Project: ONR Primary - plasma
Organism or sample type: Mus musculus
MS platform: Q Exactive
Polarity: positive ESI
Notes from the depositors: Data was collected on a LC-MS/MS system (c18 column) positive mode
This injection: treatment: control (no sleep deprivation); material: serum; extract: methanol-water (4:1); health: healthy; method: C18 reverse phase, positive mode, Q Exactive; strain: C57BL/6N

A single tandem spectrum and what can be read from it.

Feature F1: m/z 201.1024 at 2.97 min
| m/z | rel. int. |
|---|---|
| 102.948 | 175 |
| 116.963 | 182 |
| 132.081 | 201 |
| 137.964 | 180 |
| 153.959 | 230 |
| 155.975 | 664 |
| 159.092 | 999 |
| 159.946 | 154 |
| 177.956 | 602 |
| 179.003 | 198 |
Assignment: Tentative composition C12H13N2O+. This spectrum alone may not be enough to confirm it. Much of the strong signal is not assigned to this ion.
